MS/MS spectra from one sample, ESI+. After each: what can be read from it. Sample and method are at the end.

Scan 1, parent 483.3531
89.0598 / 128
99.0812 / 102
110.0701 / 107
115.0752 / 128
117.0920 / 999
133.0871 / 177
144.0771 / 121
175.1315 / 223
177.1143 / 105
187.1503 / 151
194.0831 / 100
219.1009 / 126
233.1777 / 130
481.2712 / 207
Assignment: Ion formula C24H51O9+; adduct and structure open. Observed at 3.0 min.

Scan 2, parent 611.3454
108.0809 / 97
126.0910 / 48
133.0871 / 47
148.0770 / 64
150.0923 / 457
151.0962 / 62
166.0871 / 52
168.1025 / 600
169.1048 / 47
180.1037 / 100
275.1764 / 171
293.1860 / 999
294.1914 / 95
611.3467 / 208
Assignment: Likely formula C33H46N4O7 ([M+H]+, ion C33H47N4O7+). Likely class: Tetrapyrroles and derivatives. Observed at 3.1 min.
Peak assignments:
  m/z 611.3467 precursor
  m/z 293.1860 C16H25N2O3+
  m/z 275.1764 C16H23N2O2+
  m/z 168.1025 C9H14NO2+
  m/z 166.0871 C9H12NO2+
  m/z 126.0910 C7H12NO+
  m/z 108.0809 C7H10N+

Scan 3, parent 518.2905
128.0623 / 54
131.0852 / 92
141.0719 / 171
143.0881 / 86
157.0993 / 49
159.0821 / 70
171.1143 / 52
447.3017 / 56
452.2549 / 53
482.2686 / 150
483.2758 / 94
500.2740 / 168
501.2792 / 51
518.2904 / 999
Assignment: Losses from the precursor: 2 H2O to 482.2686. Fragments with one fitting formula: 131.0852 C10H11+. Observed at 3.1 min.

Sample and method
Source: Homo sapiens
Instrument: maXis
This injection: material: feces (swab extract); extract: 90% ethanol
Study: AMG 500 09202016
